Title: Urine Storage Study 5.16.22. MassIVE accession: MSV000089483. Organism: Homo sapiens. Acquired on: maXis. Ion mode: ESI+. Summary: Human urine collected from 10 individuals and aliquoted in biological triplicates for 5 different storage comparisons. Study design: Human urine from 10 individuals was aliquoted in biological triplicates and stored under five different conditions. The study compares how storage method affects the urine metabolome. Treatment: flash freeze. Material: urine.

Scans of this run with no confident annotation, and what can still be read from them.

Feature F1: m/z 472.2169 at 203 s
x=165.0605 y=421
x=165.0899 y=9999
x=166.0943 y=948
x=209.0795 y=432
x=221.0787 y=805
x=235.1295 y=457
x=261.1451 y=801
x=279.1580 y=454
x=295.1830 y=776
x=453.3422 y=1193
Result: [M+NH4]+ of C22H30O10; probably alpha-CEHC glucuronide, Cc1c(C)c2c(c(C)c1OC1OC(C(=O)O)C(O)C(O)C1O)CCC(C)(CCC(=O)O)O2 or a near isomer. Class: Organooxygen compounds.
Peak assignments: 165.0899 C10H13O2+ | 209.0795 C11H13O4+ | 221.0787 C12H13O4+ | 235.1295 C14H19O3+ | 261.1451 C16H21O3+
Chance of each structure for C22H30O10 [M+NH4]+: alpha-CEHC glucuronide, Cc1c(C)c2c(c(C)c1OC1OC(C(=O)O)C(O)C(O)C1O)CCC(C)(CCC(=O)O)O2: 0.17 | something else: 0.83

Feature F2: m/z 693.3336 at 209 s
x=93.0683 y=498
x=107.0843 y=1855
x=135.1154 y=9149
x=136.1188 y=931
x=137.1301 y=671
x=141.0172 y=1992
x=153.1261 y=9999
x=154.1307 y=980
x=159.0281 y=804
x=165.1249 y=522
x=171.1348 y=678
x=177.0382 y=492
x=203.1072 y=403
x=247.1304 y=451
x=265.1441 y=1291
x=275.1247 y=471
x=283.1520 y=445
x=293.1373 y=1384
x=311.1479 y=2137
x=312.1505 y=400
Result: Best ion formula, uncertain: C32H53O16+.
Peak assignments: 93.0683 C7H9+ | 107.0843 C8H11+ | 135.1154 C10H15+ | 137.1301 C10H17+ | 141.0172 C6H5O4+ | 153.1261 C10H17O+ | 159.0281 C6H7O5+ | 165.1249 C11H17O+ | 177.0382 C6H9O6+ | 247.1304 C15H19O3+ | 275.1247 C16H19O4+ | 283.1520 C15H23O5+

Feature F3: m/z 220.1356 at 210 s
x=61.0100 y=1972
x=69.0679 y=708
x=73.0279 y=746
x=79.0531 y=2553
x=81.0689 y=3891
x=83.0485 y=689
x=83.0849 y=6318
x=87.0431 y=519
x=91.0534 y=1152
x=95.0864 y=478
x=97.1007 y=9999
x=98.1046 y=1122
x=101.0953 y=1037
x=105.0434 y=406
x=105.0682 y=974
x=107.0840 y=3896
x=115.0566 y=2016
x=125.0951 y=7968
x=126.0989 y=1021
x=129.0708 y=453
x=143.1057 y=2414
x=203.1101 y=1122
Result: Best ion formula, uncertain: C10H22NO2S+. The call may need more than this one scan.
Peak assignments: 61.0100 C2H5S+ | 73.0279 C3H5O2+ | 79.0531 C6H7+ | 81.0689 C6H9+ | 83.0485 C5H7O+ | 83.0849 C6H11+ | 87.0431 C4H7O2+ | 91.0534 C7H7+ | 97.1007 C7H13+ | 101.0953 C6H13O+ | 105.0682 C8H9+ | 107.0840 C8H11+ | 115.0566 C6H11S+ | 125.0951 C8H13O+ (loss of C2H9NOS) | 143.1057 C8H15O2+ (loss of C2H7NS)

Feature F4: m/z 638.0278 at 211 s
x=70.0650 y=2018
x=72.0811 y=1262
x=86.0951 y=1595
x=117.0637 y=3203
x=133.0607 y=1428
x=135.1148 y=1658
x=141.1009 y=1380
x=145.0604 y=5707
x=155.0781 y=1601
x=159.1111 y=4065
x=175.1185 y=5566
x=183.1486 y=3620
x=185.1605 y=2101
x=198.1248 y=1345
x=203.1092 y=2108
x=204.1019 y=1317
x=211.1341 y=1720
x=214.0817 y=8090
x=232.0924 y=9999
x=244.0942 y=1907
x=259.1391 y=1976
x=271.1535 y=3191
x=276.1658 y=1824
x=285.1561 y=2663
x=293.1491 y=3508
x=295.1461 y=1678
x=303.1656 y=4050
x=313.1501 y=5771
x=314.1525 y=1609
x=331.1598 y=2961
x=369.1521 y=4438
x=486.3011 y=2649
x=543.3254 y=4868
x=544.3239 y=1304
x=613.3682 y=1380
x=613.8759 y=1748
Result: Low-mass fragments fit 135.1148 C10H15+, 86.0951 C5H12N+, 70.0650 C4H8N+. Often a marker: 86.0951 (leucine or isoleucine immonium), 70.0650 (proline immonium); isomers are possible. Formula: undetermined. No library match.

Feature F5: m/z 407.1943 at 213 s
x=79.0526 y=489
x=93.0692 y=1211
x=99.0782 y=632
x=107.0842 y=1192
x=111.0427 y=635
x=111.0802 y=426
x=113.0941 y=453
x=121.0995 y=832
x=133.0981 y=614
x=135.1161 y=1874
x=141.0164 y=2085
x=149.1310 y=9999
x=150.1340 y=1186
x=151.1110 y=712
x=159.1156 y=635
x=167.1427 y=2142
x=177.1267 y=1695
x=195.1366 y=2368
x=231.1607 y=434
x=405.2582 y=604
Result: Low-mass fragments fit 159.1156 C12H15+, 151.1110 C10H15O+, 149.1310 C11H17+, 135.1161 C10H15+, 121.0995 C9H13+, 107.0842 C8H11+, 93.0692 C7H9+. Formula candidates: C24H27N2O4+ 0.11. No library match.

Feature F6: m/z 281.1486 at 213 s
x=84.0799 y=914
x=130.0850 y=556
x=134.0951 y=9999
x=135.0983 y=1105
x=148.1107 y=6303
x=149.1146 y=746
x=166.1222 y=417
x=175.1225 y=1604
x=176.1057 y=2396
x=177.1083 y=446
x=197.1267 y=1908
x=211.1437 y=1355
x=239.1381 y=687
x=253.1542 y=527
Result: C14H21N2O4+; most likely C14H20N2O4 as [M+H]+. No structure assigned.
Peak assignments: 84.0799 C5H10N+ | 130.0850 C6H12NO2+ | 134.0951 C9H12N+ | 148.1107 C10H14N+ | 176.1057 C11H14NO+ | 197.1267 C10H17N2O2+ (loss of C4H4O2) | 239.1381 C12H19N2O3+ (loss of C2H2O)
Chance of each structure for C14H20N2O4 [M+H]+: CC(=O)NC(CCCCn1c(C)ccc1C=O)C(=O)O (in silico): 0.17 | something else: 0.83

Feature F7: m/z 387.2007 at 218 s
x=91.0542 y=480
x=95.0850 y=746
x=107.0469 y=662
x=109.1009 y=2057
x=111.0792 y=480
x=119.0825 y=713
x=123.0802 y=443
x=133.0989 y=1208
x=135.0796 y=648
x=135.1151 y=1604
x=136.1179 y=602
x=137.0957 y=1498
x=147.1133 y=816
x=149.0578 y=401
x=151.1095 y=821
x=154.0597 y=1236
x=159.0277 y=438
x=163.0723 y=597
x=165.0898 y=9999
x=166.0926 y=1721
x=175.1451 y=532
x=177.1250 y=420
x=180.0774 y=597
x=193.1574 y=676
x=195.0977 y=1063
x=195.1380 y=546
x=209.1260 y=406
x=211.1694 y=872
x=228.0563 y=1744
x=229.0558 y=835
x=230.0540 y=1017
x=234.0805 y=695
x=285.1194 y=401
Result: Low-mass fragments fit 137.0957 C9H13O+, 135.1151 C10H15+, 135.0796 C9H11O+, 109.1009 C8H13+, 95.0850 C7H11+. Formula candidates: C20H27N4O4+ 0.14. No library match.

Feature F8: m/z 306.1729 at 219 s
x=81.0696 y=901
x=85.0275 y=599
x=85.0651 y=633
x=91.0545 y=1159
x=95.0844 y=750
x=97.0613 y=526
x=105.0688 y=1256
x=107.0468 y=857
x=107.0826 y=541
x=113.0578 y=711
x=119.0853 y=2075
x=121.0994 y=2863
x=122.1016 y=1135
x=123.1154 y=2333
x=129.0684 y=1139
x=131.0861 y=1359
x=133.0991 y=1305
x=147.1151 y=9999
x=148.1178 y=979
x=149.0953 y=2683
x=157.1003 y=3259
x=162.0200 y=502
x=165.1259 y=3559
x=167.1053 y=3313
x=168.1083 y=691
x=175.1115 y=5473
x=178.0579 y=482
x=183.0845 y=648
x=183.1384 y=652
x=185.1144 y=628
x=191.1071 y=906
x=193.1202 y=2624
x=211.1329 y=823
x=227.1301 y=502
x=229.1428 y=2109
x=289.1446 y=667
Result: C14H28NO4S+; most likely C14H24O4S as [M+NH4]+. No structure assigned.
Peak assignments: 81.0696 C6H9+ | 85.0275 C4H5O2+ | 95.0844 C7H11+ | 105.0688 C8H9+ | 113.0578 C6H9O2+ | 119.0853 C9H11+ | 121.0994 C9H13+ | 123.1154 C9H15+ | 129.0684 C10H9+ | 133.0991 C10H13+ | 147.1151 C11H15+ | 149.0953 C10H13O+ | 157.1003 C12H13+ | 162.0200 C5H8NO3S+ | 165.1259 C11H17O+ | 167.1053 C10H15O2+ | 185.1144 C10H17O3+ | 191.1071 C9H19O2S+ | 193.1202 C12H17O2+ | 289.1446 C14H25O4S+ (loss of NH3)

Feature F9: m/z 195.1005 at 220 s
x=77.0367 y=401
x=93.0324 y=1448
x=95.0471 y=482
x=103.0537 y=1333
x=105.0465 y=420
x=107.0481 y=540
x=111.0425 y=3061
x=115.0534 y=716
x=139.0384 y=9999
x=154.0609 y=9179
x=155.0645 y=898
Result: Ion formula C11H15O3+; adduct and structure open. Class: Phenols.
Peak assignments: 93.0324 C6H5O+ | 103.0537 C8H7+ (loss of C3H8O3) | 107.0481 C7H7O+ (loss of C4H8O2) | 111.0425 C6H7O2+ (loss of C5H8O) | 115.0534 C9H7+ (loss of C2H8O3) | 139.0384 C7H7O3+ (loss of C4H8) | 154.0609 C8H10O3+•

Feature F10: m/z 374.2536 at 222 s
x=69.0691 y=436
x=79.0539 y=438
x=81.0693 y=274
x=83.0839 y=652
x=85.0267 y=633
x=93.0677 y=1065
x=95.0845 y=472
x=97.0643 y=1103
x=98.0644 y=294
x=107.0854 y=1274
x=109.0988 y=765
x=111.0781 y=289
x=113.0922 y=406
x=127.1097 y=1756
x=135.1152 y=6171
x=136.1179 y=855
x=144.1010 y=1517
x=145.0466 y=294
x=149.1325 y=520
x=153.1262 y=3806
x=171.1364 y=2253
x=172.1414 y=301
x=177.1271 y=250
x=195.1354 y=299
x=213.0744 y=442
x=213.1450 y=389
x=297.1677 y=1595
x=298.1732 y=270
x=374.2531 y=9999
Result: Formula candidates: C19H36NO6+ 0.55. If C19H36NO6+: peaks explained: 297.1677 C16H25O5+, 195.1354 C12H19O2+, 171.1364 C10H19O2+, 153.1262 C10H17O+, 144.1010 C7H14NO2+, 135.1152 C10H15+, 127.1097 C8H15O+, 107.0854 C8H11+, 97.0643 C6H9O+, 95.0845 C7H11+, 85.0267 C4H5O2+, 83.0839 C6H11+, 81.0693 C6H9+, 79.0539 C6H7+, 69.0691 C5H9+. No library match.

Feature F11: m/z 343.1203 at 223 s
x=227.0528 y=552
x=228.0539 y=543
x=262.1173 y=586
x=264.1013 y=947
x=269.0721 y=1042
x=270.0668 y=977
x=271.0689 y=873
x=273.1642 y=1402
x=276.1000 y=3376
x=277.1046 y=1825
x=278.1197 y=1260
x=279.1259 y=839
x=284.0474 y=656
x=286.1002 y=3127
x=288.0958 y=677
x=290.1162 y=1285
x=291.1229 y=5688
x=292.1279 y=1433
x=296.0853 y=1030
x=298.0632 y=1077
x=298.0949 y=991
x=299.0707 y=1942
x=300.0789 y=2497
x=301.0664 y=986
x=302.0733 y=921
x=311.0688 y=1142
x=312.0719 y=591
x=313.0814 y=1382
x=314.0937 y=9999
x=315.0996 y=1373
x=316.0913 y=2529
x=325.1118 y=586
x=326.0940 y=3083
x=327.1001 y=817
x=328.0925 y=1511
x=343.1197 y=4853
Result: Formula candidates: C17H19N4O2S+ 0.47. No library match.

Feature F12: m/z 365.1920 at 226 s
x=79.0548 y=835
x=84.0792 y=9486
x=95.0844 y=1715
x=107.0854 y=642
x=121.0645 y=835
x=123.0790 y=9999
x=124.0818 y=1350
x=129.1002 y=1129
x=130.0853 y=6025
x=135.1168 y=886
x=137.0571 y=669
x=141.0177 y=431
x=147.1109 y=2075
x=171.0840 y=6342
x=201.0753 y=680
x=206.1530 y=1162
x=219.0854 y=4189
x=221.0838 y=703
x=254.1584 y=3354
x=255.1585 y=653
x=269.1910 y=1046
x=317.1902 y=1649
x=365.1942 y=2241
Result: C16H33N2O3S2+; most likely C16H32N2O3S2 as [M+H]+. No structure assigned. Class: Carboxylic acids and derivatives.
Peak assignments: 84.0792 C5H10N+ | 95.0844 C7H11+ | 107.0854 C8H11+ | 121.0645 C8H9O+ | 123.0790 C8H11O+ | 129.1002 C6H13N2O+ | 130.0853 C6H12NO2+ | 147.1109 C6H15N2O2+ | 201.0753 C10H17S2+ | 206.1530 C13H20NO+ | 219.0854 C10H19OS2+ | 269.1910 C16H29OS+ (loss of H4N2O2S)
Chance of each structure for C16H32N2O3S2 [M+H]+: CSCCC(CCCCC(=O)NCCCCC(N)C(=O)O)SC (in silico): 0.18 | something else: 0.82

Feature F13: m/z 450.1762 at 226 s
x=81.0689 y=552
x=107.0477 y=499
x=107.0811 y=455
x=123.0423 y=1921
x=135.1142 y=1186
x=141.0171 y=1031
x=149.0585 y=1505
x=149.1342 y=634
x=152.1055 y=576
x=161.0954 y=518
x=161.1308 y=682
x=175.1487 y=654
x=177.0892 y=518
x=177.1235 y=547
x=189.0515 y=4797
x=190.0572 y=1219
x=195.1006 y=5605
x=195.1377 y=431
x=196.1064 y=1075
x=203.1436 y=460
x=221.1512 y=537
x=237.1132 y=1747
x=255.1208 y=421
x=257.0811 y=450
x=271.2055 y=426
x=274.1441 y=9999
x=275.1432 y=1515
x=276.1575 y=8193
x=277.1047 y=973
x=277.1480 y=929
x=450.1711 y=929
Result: C22H28NO9+; most likely C22H27NO9 as [M+H]+. No structure assigned.
Peak assignments: 81.0689 C6H9+ | 107.0477 C7H7O+ | 123.0423 C7H7O2+ | 141.0171 C6H5O4+ | 149.0585 C9H9O2+ | 152.1055 C9H14NO+ | 161.0954 C11H13O+ | 161.1308 C12H17+ | 177.0892 C11H13O2+ | 189.0515 C11H9O3+ | 195.1006 C11H15O3+ | 221.1512 C14H21O2+ | 237.1132 C16H15NO+• | 255.1208 C13H19O5+ | 276.1575 C16H22NO3+ | 277.1047 C15H17O5+ | 450.1711 C22H28NO9+ precursor
Chance of each structure for C22H27NO9 [M+H]+: O=C(O)C1OC(Oc2cc(C=CC=CC(=O)N3CCCCC3)ccc2O)C(O)C(O)C1O: 0.22 | O=C(O)C1OC(Oc2ccc(C=CC=CC(=O)N3CCCCC3)cc2O)C(O)C(O)C1O (in silico): 0.09 | something else: 0.69

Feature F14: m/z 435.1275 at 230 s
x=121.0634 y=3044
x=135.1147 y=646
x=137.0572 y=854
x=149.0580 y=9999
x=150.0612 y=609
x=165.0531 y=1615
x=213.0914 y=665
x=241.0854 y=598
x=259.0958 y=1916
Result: Best ion formula, uncertain: C21H23O10+. A better scan would help confirm this.
Peak assignments: 121.0634 C8H9O+ | 135.1147 C10H15+ | 149.0580 C9H9O2+ | 165.0531 C9H9O3+
Chance of each structure for C21H22O10 [M+H]+: O=C(CCc1ccccc1O)c1cc(OC2OC(C(=O)O)C(O)C(O)C2O)ccc1O: 0.13 | O=C(CCc1ccccc1O)c1cc(O)ccc1OC1OC(C(=O)O)C(O)C(O)C1O: 0.06 | something else: 0.81

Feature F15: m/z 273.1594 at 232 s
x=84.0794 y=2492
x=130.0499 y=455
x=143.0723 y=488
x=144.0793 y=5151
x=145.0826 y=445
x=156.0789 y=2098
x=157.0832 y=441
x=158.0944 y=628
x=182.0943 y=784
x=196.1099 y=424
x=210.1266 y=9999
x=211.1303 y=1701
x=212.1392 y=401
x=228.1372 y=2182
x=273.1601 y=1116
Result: Mass differences fit CH3NO to 228.1372. Formula candidates: C16H21N2O2+ 0.81. If right, neutral C16H20N2O2, [M+H]+. If C16H21N2O2+: fragments: 228.1372 C15H18NO+, 210.1266 C15H16N+, 196.1099 C14H14N+, 182.0943 C13H12N+, 158.0944 C11H12N+, 156.0789 C11H10N+, 144.0793 C10H10N+, 84.0794 C5H10N+. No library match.

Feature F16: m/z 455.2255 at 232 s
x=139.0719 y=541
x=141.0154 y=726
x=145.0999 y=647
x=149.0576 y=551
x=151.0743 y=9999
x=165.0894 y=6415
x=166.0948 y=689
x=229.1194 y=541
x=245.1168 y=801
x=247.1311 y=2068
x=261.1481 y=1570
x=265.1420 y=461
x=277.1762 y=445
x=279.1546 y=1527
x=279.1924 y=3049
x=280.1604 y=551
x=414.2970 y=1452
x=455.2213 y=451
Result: Mass differences fit C6H8O6 to 279.1924. Low-mass fragments fit 145.0999 C11H13+. Formula: undetermined. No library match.
